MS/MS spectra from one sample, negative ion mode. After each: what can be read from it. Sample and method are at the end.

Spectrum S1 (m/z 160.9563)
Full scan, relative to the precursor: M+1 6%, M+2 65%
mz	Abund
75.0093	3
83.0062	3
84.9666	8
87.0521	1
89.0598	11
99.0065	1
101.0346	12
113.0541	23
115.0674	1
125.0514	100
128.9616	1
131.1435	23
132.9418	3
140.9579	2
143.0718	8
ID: Best ion formula, uncertain: C6H3Cl2O-. A better scan would help confirm this. Some main peaks are unassigned, so the spectrum may be mixed. It comes off at 42.6 min. Collision energy 35.

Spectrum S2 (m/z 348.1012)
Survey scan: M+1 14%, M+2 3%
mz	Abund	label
207.0522	100
304.0737	79	C14H14N3O3S- (C2H4O lost)
ID: Tentatively Ampicillin, CC1(C)SC2C(NC(=O)C(N)c3ccccc3)C(=O)N2C1C(=O)O or a related isomer (C16H19N3O4S, [M-H]-). A better scan would help confirm this. It comes off at 42.6 min. Collision energy 35.
Possible structures for C16H19N3O4S [M-H]- (probability): Ampicillin, CC1(C)SC2C(NC(=O)C(N)c3ccccc3)C(=O)N2C1C(=O)O, p=56%; CC1(C)SC2CN(NC(=O)Cc3ccccc3)C(=O)N2C1C(=O)O, p=3%; CC1(C(=O)O)CSC2C(NC(=O)C(N)c3ccccc3)C(=O)N2C1, p=3%; not listed, p=38%

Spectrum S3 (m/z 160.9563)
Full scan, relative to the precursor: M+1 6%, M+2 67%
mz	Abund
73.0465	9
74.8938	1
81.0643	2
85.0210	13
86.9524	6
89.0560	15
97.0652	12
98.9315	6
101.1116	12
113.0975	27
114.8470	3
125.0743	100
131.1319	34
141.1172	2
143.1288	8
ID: Best ion formula, uncertain: C6H3Cl2O-. A better scan would help confirm this. Some main peaks are unassigned, so the spectrum may be mixed. It comes off at 42.7 min. Collision energy 35.

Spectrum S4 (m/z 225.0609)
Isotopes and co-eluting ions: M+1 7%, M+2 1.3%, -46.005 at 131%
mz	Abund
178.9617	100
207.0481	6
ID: Best ion formula, uncertain: C7H13O8-. Some main peaks are unassigned, so the spectrum may be mixed. It comes off at 42.7 min. Collision energy 35.

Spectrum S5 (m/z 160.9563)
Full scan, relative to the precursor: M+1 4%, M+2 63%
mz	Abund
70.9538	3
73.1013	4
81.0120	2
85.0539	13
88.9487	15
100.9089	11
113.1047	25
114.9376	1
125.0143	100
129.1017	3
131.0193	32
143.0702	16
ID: Best ion formula, uncertain: C6H3Cl2O-. A better scan would help confirm this. Some main peaks are unassigned, so the spectrum may be mixed. It comes off at 42.7 min. Collision energy 35.

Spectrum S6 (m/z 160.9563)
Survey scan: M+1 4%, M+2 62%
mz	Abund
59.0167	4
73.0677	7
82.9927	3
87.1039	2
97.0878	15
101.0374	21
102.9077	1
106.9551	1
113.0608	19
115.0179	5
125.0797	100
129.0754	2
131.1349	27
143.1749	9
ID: Best ion formula, uncertain: C6H3Cl2O-. A better scan would help confirm this. Some main peaks are unassigned, so the spectrum may be mixed. It comes off at 42.7 min. Collision energy 35.

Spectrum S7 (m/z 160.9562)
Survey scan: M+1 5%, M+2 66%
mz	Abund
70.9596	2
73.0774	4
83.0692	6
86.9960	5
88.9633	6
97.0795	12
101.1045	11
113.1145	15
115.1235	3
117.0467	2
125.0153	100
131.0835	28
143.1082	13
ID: Best ion formula, uncertain: C6H3Cl2O-. A better scan would help confirm this. Some main peaks are unassigned, so the spectrum may be mixed. It comes off at 42.8 min. Collision energy 35.

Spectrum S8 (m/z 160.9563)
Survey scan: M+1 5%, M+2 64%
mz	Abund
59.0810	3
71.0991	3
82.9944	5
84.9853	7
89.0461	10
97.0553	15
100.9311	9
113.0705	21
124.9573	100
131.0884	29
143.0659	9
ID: Best ion formula, uncertain: C6H3Cl2O-. A better scan would help confirm this. It comes off at 42.8 min. Collision energy 35.

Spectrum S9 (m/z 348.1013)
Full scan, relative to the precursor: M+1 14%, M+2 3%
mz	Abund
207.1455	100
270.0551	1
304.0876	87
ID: Best ion formula, uncertain: C16H18N3O4S-. A better scan would help confirm this. Some main peaks are unassigned, so the spectrum may be mixed. It comes off at 42.8 min. Collision energy 35.

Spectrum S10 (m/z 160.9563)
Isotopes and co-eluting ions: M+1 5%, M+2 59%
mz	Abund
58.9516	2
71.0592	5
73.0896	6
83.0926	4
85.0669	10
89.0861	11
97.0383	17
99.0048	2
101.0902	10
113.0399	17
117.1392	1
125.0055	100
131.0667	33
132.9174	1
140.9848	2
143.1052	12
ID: Best ion formula, uncertain: C6H3Cl2O-. May be an in-source fragment. Some main peaks are unassigned, so the spectrum may be mixed. It comes off at 42.9 min. Collision energy 35.

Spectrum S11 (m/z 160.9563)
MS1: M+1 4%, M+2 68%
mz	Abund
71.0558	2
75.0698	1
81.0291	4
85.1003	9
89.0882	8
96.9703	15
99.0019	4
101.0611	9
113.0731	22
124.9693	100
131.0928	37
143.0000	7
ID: Best ion formula, uncertain: C6H3Cl2O-. May be an in-source fragment. Some main peaks are unassigned, so the spectrum may be mixed. It comes off at 42.9 min. Collision energy 35.

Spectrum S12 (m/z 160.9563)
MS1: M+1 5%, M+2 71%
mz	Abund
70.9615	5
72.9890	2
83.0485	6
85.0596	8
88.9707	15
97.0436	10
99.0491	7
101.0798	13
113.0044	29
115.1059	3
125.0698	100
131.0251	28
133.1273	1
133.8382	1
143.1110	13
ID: Best ion formula, uncertain: C6H3Cl2O-. May be an in-source fragment. Some main peaks are unassigned, so the spectrum may be mixed. It comes off at 42.9 min. Collision energy 35.

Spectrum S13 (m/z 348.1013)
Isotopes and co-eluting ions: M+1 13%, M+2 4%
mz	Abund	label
207.0524	100
270.0344	1
304.0742	76	C14H14N3O3S- (C2H4O lost)
ID: Tentatively Ampicillin, CC1(C)SC2C(NC(=O)C(N)c3ccccc3)C(=O)N2C1C(=O)O or a related isomer (C16H19N3O4S, [M-H]-). A better scan would help confirm this. It comes off at 42.9 min. Collision energy 35.
Possible structures for C16H19N3O4S [M-H]- (probability): Ampicillin, CC1(C)SC2C(NC(=O)C(N)c3ccccc3)C(=O)N2C1C(=O)O, p=56%; CC1(C)SC2CN(NC(=O)Cc3ccccc3)C(=O)N2C1C(=O)O, p=6%; Penicillin T, CC1(C)SC2C(NC(=O)Cc3ccc(N)cc3)C(=O)N2C1C(=O)O, p=6%; cephradine, CC1=C(C(=O)O)N2C(=O)C(NC(=O)C(N)C3=CCC=CC3)C2SC1, p=4%; not listed, p=28%

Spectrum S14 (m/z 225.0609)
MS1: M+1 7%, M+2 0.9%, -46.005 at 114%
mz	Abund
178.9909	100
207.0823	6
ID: Best ion formula, uncertain: C7H13O8-. Some main peaks are unassigned, so the spectrum may be mixed. It comes off at 43.0 min. Collision energy 35.

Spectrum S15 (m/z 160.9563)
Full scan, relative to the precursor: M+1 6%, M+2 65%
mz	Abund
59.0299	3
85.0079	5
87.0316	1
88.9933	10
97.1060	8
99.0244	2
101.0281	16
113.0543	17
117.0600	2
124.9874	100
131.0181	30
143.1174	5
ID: Best ion formula, uncertain: C6H3Cl2O-. May be an in-source fragment. Some main peaks are unassigned, so the spectrum may be mixed. It comes off at 43.0 min. Collision energy 35.

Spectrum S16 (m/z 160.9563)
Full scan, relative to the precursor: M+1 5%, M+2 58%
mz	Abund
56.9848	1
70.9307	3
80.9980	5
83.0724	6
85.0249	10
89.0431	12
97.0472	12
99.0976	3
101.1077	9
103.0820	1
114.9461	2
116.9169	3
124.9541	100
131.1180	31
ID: Best ion formula, uncertain: C6H3Cl2O-. May be an in-source fragment. Some main peaks are unassigned, so the spectrum may be mixed. It comes off at 43.0 min. Collision energy 35.

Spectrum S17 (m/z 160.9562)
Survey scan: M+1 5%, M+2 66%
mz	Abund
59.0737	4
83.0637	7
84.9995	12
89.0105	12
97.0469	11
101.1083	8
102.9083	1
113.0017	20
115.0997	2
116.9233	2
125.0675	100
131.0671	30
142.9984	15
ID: Best ion formula, uncertain: C6H3Cl2O-. May be an in-source fragment. Some main peaks are unassigned, so the spectrum may be mixed. It comes off at 43.0 min. Collision energy 35.

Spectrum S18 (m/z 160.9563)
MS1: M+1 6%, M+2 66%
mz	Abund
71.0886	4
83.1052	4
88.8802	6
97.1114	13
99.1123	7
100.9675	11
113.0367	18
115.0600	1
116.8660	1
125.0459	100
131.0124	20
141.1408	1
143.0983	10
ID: Best ion formula, uncertain: C6H3Cl2O-. May be an in-source fragment. Some main peaks are unassigned, so the spectrum may be mixed. It comes off at 43.0 min. Collision energy 35.

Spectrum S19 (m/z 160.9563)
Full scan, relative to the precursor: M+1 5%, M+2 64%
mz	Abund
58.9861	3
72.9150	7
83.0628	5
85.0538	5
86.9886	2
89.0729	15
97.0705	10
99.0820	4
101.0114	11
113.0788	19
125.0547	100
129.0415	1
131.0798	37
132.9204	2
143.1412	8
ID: Best ion formula, uncertain: C6H3Cl2O-. May be an in-source fragment. Some main peaks are unassigned, so the spectrum may be mixed. It comes off at 43.1 min. Collision energy 35.

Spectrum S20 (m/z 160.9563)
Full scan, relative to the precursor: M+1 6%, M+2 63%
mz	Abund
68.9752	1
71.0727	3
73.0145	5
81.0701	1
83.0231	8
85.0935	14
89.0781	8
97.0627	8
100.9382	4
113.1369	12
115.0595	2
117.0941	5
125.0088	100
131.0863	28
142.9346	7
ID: Composition C6H3Cl2O-; not identified further. A better scan would help confirm this. Some main peaks are unassigned, so the spectrum may be mixed. It comes off at 43.1 min. Collision energy 35.

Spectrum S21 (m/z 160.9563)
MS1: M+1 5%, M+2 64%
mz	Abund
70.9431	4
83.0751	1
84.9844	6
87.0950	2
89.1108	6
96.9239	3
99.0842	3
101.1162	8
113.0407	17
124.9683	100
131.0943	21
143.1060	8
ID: Composition C6H3Cl2O-; not identified further. A better scan would help confirm this. Some main peaks are unassigned, so the spectrum may be mixed. It comes off at 43.1 min. Collision energy 35.

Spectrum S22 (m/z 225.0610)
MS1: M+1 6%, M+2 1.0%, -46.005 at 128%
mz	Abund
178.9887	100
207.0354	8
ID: Best ion formula, uncertain: C7H13O8-. Some main peaks are unassigned, so the spectrum may be mixed. It comes off at 43.1 min. Collision energy 35.

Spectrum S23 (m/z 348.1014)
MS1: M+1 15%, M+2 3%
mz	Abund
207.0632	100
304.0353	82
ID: Tentatively Ampicillin, CC1(C)SC2C(NC(=O)C(N)c3ccccc3)C(=O)N2C1C(=O)O or a related isomer (C16H19N3O4S, [M-H]-). A better scan would help confirm this. It comes off at 43.2 min. Collision energy 35.
Possible structures for C16H19N3O4S [M-H]- (probability): Ampicillin, CC1(C)SC2C(NC(=O)C(N)c3ccccc3)C(=O)N2C1C(=O)O, p=56%; CC1(C)SC2CN(NC(=O)Cc3ccccc3)C(=O)N2C1C(=O)O, p=6%; Penicillin T, CC1(C)SC2C(NC(=O)Cc3ccc(N)cc3)C(=O)N2C1C(=O)O, p=6%; cephradine, CC1=C(C(=O)O)N2C(=O)C(NC(=O)C(N)C3=CCC=CC3)C2SC1, p=4%; not listed, p=28%

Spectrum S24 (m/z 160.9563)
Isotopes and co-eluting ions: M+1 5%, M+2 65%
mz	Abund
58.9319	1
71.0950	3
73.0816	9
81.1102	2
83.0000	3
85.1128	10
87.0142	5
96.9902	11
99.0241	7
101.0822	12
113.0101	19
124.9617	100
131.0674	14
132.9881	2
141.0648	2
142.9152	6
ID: Composition C6H3Cl2O-; not identified further. A better scan would help confirm this. Some main peaks are unassigned, so the spectrum may be mixed. It comes off at 43.2 min. Collision energy 35.

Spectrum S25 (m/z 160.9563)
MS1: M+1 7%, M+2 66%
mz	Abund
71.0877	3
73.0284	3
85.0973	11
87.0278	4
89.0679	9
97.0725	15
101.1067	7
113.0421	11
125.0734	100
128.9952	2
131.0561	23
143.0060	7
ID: Composition C6H3Cl2O-; not identified further. A better scan would help confirm this. Some main peaks are unassigned, so the spectrum may be mixed. It comes off at 43.2 min. Collision energy 35.

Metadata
Listed for the study as a whole: Jatropha curcas, blank sample
Mass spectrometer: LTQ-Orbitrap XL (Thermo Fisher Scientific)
Sample: isolate: KDRI2022_SE15_JC0003; organism: Jatropha curcas; tissue: fruit; dev stage: stage 3
Study: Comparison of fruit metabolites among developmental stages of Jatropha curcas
